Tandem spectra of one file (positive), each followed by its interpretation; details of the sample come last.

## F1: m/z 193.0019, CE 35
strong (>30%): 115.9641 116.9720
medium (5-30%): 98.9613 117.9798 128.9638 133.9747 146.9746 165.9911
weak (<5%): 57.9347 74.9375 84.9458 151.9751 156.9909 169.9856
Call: Reads as inorganic or metal-containing ion. Estimated probability 0.80. Eluted at 4.0 min.

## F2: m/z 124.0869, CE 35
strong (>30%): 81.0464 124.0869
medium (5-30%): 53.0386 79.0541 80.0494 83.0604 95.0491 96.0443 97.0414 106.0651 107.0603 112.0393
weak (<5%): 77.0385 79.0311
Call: Likely formula C6H9N3 ([M+H]+, ion C6H10N3+). The spectrum may be mixed. Eluted at 4.0 min.

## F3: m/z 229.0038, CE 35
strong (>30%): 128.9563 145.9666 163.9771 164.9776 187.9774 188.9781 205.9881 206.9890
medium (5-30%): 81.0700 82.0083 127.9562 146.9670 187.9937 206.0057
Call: Reads as inorganic or metal-containing ion. Estimated probability 0.80. Eluted at 4.0 min.

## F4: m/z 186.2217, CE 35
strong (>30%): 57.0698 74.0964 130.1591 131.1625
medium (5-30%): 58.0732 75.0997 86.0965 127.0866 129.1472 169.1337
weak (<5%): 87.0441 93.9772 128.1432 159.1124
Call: The ion is C12H28N+. Much of the strong signal is not assigned to this ion. Eluted at 4.0 min.

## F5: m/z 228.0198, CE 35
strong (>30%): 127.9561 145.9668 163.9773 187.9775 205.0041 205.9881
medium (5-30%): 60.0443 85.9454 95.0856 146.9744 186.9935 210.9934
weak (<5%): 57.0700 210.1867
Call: Reads as inorganic or metal-containing ion. Estimated probability 0.80. Eluted at 4.0 min.

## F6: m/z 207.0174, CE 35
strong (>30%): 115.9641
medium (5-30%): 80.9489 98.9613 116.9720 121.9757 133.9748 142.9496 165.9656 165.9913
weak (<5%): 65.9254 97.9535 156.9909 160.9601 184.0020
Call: Reads as inorganic or metal-containing ion. Estimated probability 0.80. Eluted at 4.0 min.

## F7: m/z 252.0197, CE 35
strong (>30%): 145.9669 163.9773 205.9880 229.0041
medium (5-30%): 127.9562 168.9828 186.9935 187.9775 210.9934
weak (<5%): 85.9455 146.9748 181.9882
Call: Reads as inorganic or metal-containing ion. Estimated probability 0.80. Eluted at 4.0 min.

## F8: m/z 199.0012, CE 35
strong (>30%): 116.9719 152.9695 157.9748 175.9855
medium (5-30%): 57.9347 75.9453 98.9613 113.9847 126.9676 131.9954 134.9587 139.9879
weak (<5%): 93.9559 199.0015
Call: Reads as inorganic or metal-containing ion. Estimated probability 0.80. Eluted at 4.0 min.

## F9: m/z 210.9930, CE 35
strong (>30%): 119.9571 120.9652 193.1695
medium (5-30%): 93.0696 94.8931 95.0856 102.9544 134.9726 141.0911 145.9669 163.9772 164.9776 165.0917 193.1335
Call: Reads as inorganic or metal-containing ion. Estimated probability 0.80. Eluted at 4.0 min.

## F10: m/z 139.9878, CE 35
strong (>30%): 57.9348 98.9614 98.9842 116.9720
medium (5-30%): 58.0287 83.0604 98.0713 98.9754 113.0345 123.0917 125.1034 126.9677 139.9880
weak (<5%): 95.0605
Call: No annotation. The spectrum may be mixed. Eluted at 4.0 min.

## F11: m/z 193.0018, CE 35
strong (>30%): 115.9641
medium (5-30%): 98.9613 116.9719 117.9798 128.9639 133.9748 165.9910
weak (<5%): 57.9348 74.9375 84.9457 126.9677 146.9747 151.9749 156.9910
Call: Reads as inorganic or metal-containing ion. Estimated probability 0.80. Eluted at 4.0 min.

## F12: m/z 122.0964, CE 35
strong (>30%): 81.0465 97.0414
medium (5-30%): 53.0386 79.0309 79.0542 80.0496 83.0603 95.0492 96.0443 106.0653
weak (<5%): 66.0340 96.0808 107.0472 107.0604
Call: The ion is C8H12N+. This scan alone may not settle the call. Much of the strong signal is not assigned to this ion. Eluted at 4.1 min.

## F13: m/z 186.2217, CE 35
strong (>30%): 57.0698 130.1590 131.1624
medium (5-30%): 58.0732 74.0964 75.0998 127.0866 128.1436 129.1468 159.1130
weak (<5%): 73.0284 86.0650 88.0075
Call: The ion is C12H28N+. Much of the strong signal is not assigned to this ion. Eluted at 4.1 min.

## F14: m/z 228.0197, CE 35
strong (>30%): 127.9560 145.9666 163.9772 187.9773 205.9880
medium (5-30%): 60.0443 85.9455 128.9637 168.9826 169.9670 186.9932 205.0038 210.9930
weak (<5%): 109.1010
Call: Reads as inorganic or metal-containing ion. Estimated probability 0.80. Eluted at 4.1 min.

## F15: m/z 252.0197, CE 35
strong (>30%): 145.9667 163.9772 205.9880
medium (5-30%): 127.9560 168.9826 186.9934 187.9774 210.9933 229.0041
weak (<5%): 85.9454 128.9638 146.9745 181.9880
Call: Reads as inorganic or metal-containing ion. Estimated probability 0.80. Eluted at 4.1 min.

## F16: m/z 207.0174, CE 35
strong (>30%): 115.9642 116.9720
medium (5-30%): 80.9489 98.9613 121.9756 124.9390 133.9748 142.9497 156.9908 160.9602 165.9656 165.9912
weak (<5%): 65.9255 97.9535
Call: Reads as inorganic or metal-containing ion. Estimated probability 0.80. Eluted at 4.1 min.

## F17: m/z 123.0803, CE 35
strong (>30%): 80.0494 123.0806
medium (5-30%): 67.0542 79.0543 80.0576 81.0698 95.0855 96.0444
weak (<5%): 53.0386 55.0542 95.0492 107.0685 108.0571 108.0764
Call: Likely formula C8H10O ([M+H]+, ion C8H11O+). The spectrum may be mixed. Eluted at 4.1 min.

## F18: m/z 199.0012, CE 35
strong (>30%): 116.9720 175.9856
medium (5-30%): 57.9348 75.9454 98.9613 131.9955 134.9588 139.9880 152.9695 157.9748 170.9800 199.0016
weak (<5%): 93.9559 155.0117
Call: Reads as inorganic or metal-containing ion. Estimated probability 0.80. Eluted at 4.1 min.

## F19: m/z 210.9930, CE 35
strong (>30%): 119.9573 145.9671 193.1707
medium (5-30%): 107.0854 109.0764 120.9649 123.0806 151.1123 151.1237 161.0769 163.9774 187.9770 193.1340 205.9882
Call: Reads as inorganic or metal-containing ion. Estimated probability 0.80. Eluted at 4.1 min.

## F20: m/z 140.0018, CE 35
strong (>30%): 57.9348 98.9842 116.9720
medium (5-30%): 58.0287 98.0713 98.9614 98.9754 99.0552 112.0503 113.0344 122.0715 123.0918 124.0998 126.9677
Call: Reads as inorganic or metal-containing ion. Estimated probability 0.80. Eluted at 4.1 min.

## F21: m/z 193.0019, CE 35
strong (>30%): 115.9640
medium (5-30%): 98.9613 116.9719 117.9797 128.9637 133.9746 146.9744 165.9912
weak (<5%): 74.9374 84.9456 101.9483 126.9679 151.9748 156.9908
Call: Reads as inorganic or metal-containing ion. Estimated probability 0.80. Eluted at 4.1 min.

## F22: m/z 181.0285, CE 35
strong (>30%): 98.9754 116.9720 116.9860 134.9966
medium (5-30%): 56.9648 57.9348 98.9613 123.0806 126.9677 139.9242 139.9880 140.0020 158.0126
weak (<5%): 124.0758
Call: Reads as inorganic or metal-containing ion. Estimated probability 0.80. Eluted at 4.1 min.

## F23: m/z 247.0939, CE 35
strong (>30%): 136.0618 [C5H6N5+]
medium (5-30%): 247.0943 [precursor]
Call: Likely formula C10H10N6O2 ([M+H]+, ion C10H11N6O2+). This scan alone may not settle the call. Estimated probability 0.90. Eluted at 4.1 min.
Chance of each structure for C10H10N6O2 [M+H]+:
8% Nc1ncnc2c1ncn2C1CCC(=O)NC1=O (in silico)
3% O=C1CCC(C(=O)Nc2ncnc3nc[nH]c23)N1 (in silico)
89% something else

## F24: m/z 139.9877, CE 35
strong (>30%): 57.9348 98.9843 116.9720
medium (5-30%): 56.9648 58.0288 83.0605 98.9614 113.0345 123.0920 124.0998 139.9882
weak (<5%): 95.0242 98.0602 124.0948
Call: No annotation. Eluted at 4.1 min.

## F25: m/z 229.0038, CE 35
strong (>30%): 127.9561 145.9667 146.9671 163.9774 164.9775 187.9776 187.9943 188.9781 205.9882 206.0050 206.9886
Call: Reads as inorganic or metal-containing ion. Estimated probability 0.80. Eluted at 4.2 min.

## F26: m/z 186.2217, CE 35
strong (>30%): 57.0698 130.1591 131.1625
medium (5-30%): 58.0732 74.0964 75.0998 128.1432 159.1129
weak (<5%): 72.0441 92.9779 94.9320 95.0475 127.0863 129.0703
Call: The ion is C12H28N+. Much of the strong signal is not assigned to this ion. Eluted at 4.2 min.

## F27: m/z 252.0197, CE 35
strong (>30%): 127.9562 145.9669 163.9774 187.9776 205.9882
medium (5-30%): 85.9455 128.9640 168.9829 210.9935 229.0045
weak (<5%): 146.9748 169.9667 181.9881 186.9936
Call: Reads as inorganic or metal-containing ion. Estimated probability 0.80. Eluted at 4.2 min.

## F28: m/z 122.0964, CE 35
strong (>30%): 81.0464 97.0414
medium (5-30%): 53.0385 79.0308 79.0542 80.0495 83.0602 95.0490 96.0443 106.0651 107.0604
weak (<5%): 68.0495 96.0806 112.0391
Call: The ion is C8H12N+. This scan alone may not settle the call. Much of the strong signal is not assigned to this ion. Eluted at 4.2 min.

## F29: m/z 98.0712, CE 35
strong (>30%): 71.0603 [C3H7N2+ (HCN lost)]
medium (5-30%): 55.0179 57.0448 [C2H5N2+ (C2H3N lost)] 58.0288 69.0283 81.0447 [C4H5N2+ (NH3 lost)] 82.0285 84.0041 87.9721
Call: Likely formula C4H7N3 ([M+H]+, ion C4H8N3+). Estimated probability 0.85. The spectrum may be mixed. Eluted at 4.2 min.
Chance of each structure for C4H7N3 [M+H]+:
8% 5-methyl-1H-pyrazol-3-amine, Cc1cc(N)n[nH]1
3% 5-methyl-1H-imidazol-4-amine, Cc1[nH]cnc1N
89% something else

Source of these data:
Source: Homo sapiens
Mass spectrometer: Thermo Orbitrap Fusion Lumos Tribrid
Sample: material: pre-infusion CD19 CAR-T cells; clinical group: leukemia; method: HILIC positive mode; sample source: CAR-T cells; outcome: Long term responders
Dataset: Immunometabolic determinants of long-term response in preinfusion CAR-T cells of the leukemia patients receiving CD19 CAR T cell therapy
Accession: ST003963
